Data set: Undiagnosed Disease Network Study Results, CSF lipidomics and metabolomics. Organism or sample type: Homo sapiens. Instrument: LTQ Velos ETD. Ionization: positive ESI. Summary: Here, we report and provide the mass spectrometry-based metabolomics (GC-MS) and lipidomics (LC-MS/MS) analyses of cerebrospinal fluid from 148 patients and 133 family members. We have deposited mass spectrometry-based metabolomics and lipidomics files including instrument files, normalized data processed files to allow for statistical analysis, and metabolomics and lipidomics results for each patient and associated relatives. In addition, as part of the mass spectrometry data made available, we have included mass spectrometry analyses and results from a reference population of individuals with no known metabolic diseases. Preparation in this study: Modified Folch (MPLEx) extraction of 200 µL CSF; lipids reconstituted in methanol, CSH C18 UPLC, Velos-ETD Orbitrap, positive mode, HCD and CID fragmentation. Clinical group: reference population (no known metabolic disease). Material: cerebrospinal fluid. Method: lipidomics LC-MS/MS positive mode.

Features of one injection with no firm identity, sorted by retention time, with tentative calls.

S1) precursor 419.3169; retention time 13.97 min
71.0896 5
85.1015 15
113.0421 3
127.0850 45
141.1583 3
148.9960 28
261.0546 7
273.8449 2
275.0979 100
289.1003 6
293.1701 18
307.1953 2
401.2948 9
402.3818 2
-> Tentative composition C26H43O4+. This scan alone may not settle the call. Much of the strong signal is not assigned to this ion.

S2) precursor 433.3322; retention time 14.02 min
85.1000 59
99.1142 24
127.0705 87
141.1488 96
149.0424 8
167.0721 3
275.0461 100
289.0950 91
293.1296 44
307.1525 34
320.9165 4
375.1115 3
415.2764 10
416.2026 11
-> Tentative composition C27H45O4+. This scan alone may not settle the call. Much of the strong signal is not assigned to this ion.

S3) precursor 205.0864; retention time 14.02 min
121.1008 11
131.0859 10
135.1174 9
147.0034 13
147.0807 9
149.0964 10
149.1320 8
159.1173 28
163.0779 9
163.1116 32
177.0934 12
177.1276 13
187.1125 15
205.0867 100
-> The ion is C12H13O3+. This scan alone may not settle the call.

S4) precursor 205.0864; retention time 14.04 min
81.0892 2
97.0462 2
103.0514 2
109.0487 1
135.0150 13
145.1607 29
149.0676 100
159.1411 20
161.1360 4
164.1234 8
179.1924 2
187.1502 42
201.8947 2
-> The ion is C12H13O3+. This scan alone may not settle the call. Much of the strong signal is not assigned to this ion.

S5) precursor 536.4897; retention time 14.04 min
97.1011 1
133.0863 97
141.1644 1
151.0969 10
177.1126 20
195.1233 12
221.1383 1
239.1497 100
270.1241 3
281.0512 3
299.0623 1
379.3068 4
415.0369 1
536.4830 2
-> Low-mass fragments fit 151.0969 C6H15O4+, 133.0863 C6H13O3+.

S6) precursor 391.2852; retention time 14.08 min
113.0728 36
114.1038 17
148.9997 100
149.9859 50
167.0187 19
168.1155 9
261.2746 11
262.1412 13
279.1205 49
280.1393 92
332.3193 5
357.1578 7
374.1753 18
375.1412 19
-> Tentative composition C24H39O4+. Much of the strong signal is not assigned to this ion.

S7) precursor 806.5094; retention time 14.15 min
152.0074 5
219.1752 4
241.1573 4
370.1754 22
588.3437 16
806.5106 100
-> Tentatively CC(C)Cc1cc(Cn2c(=O)n(Cc3cc(CC(C)C)c(O)c(C(C)(C)C)c3)c(=O)n(Cc3cc(CC(C)C)c(O)c(C(C)(C)C)c3)c2=O)cc(C(C)(C)C)c1O or a related isomer (C48H69N3O6, [M+Na]+). Class: Benzene and substituted derivatives. (p = 0.51).
Peak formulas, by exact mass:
  806.5106 = precursor
  241.1573 = C15H22NaO+
  219.1752 = C15H23O+
  152.0074 = C3H3N3NaO3+
Chance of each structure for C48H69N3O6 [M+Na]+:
  Irganox 3114, CC(C)(C)c1cc(Cn2c(=O)n(Cc3cc(C(C)(C)C)c(O)c(C(C)(C)C)c3)c(=O)n(Cc3cc(C(C)(C)C)c(O)c(C(C)(C)C)c3)c2=O)cc(C(C)(C)C)c1O 0.30
  CC(C)Cc1cc(Cn2c(=O)n(Cc3cc(CC(C)C)c(O)c(C(C)(C)C)c3)c(=O)n(Cc3cc(CC(C)C)c(O)c(C(C)(C)C)c3)c2=O)cc(C(C)(C)C)c1O 0.03
  none of these 0.67

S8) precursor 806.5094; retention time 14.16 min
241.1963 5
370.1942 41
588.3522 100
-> C48H69N3NaO6+; most likely C48H69N3O6 as [M+Na]+. No structure assigned. Class: Benzene and substituted derivatives. This scan alone may not settle the call. (p = 0.75).
Peak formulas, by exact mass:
  588.3522 = C34H49N2NaO5+•
  370.1942 = C15H29N3NaO6+
  241.1963 = C18H25+
Chance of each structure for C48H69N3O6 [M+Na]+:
  Irganox 3114, CC(C)(C)c1cc(Cn2c(=O)n(Cc3cc(C(C)(C)C)c(O)c(C(C)(C)C)c3)c(=O)n(Cc3cc(C(C)(C)C)c(O)c(C(C)(C)C)c3)c2=O)cc(C(C)(C)C)c1O 0.30
  none of these 0.70

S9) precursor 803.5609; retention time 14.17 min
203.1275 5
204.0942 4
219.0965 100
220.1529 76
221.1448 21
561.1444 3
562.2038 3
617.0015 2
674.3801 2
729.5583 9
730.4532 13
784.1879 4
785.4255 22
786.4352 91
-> Tentative composition C48H73N4O6+. The selected precursor is its M+2 isotope peak.

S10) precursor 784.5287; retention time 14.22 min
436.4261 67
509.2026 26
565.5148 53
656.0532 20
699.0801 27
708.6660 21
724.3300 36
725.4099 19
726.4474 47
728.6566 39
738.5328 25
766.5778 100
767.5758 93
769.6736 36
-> Tentative composition C48H70N3O6+. Another ion of the same compound would help confirm this.

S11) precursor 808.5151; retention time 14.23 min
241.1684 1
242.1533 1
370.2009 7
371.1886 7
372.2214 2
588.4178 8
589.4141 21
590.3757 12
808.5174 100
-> Tentative composition C48H69N3NaO6+. The selected precursor is its M+2 isotope peak. (p = 0.62)

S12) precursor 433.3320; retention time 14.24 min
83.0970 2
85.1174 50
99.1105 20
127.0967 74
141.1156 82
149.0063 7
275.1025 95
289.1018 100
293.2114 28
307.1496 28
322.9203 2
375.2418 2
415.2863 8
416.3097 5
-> Tentative composition C27H45O4+. This scan alone may not settle the call. Much of the strong signal is not assigned to this ion.

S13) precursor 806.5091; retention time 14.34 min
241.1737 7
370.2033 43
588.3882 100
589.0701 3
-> C48H69N3NaO6+; most likely C48H69N3O6 as [M+Na]+. No structure assigned. Class: Benzene and substituted derivatives. This scan alone may not settle the call. (p = 0.75).
Peak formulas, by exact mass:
  588.3882 = C35H53N2NaO4+•
Chance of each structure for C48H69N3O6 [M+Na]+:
  Irganox 3114, CC(C)(C)c1cc(Cn2c(=O)n(Cc3cc(C(C)(C)C)c(O)c(C(C)(C)C)c3)c(=O)n(Cc3cc(C(C)(C)C)c(O)c(C(C)(C)C)c3)c2=O)cc(C(C)(C)C)c1O 0.30
  none of these 0.70

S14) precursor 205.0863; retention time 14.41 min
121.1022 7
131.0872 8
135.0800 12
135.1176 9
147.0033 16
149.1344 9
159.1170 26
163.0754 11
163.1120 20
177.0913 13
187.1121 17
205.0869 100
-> Tentative composition C12H13O3+. This scan alone may not settle the call.

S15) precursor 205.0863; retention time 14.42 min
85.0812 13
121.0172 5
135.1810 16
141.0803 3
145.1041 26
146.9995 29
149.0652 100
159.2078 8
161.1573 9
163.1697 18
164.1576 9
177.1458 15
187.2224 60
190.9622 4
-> Tentative composition C12H13O3+. This scan alone may not settle the call. Much of the strong signal is not assigned to this ion.

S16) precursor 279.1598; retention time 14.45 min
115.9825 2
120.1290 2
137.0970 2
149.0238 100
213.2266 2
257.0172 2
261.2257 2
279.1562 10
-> Tentatively Dibutyl phthalate, CCCCOC(=O)c1ccccc1C(=O)OCCCC or a related isomer (C16H22O4, [M+H]+). Class: Benzene and substituted derivatives. (p = 0.51).
Peak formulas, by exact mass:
  279.1562 = precursor
  149.0238 = C8H5O3+ (C8H18O lost)
Chance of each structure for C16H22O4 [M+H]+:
  Dibutyl phthalate, CCCCOC(=O)c1ccccc1C(=O)OCCCC 0.51
  Diisobutyl phthalate, CC(C)COC(=O)c1ccccc1C(=O)OCC(C)C 0.07
  MEHP, CCCCC(CC)COC(=O)c1ccccc1C(=O)O 0.05
  none of these 0.37

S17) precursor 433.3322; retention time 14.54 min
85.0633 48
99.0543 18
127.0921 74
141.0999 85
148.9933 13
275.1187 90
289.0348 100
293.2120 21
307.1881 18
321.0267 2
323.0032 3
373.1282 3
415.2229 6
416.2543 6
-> Tentative composition C27H45O4+. This scan alone may not settle the call. Much of the strong signal is not assigned to this ion.

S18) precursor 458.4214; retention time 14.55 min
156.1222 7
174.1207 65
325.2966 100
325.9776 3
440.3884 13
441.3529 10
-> C27H56NO4+; most likely C27H55NO4 as [M+H]+. No structure assigned. Class: Fatty Acyls. This scan alone may not settle the call. (p = 0.88)

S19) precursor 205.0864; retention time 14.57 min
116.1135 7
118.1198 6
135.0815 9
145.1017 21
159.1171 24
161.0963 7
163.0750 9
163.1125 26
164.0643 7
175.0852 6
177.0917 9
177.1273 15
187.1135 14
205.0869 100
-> Tentative composition C12H13O3+. This scan alone may not settle the call.

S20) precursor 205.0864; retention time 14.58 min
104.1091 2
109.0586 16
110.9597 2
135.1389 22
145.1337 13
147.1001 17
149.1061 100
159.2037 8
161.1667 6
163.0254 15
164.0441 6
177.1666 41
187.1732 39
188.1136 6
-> Tentative composition C12H13O3+. This scan alone may not settle the call. Much of the strong signal is not assigned to this ion.

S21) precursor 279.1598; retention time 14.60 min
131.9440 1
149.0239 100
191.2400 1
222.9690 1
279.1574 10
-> C16H23O4+; most likely C16H22O4 as [M+H]+. No structure assigned. Class: Benzene and substituted derivatives. (p = 0.83).
Peak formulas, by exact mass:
  279.1574 = precursor
  149.0239 = C8H5O3+ (C8H18O lost)
Chance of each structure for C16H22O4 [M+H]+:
  Dibutyl phthalate, CCCCOC(=O)c1ccccc1C(=O)OCCCC 0.34
  Diisobutyl phthalate, CC(C)COC(=O)c1ccccc1C(=O)OCC(C)C 0.06
  Octyl hydrogen phthalate, CCCCCCCCOC(=O)c1ccccc1C(=O)O 0.05
  none of these 0.55

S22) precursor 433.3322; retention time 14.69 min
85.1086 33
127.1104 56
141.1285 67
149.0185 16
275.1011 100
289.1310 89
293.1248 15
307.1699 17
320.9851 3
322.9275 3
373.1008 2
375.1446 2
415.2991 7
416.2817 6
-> Tentative composition C27H45O4+. This scan alone may not settle the call. Much of the strong signal is not assigned to this ion.

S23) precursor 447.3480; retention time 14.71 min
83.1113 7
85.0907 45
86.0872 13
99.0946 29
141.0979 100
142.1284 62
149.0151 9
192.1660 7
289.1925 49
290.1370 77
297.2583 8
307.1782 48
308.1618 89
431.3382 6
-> Tentative composition C28H47O4+. This scan alone may not settle the call. Much of the strong signal is not assigned to this ion.

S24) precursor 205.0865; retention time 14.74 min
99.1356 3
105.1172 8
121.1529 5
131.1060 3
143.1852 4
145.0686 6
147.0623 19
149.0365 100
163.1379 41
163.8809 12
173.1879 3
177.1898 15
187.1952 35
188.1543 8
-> Tentative composition C12H13O3+. This scan alone may not settle the call. Much of the strong signal is not assigned to this ion.

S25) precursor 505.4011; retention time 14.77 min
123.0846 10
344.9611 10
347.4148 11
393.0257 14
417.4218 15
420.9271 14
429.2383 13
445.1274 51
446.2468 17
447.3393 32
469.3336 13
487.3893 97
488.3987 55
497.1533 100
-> Tentative composition C30H53N2O4+.

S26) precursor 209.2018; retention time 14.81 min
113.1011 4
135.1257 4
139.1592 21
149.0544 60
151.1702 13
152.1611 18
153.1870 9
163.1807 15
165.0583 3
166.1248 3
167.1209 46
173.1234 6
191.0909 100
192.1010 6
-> Reads as siloxane background ion. This scan alone may not settle the call. (p = 0.87)

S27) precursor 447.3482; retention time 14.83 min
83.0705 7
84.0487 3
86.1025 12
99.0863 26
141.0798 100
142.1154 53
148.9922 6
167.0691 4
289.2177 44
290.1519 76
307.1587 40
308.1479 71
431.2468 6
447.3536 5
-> Tentative composition C28H47O4+. This scan alone may not settle the call. Much of the strong signal is not assigned to this ion.

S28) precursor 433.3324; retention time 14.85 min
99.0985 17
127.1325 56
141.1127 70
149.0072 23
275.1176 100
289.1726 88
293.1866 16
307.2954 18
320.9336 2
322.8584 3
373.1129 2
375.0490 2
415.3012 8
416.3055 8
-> Tentative composition C27H45O4+. This scan alone may not settle the call. Much of the strong signal is not assigned to this ion.

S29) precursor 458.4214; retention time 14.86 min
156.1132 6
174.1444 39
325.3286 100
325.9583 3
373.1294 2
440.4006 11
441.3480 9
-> Tentative composition C27H56NO4+. This scan alone may not settle the call.
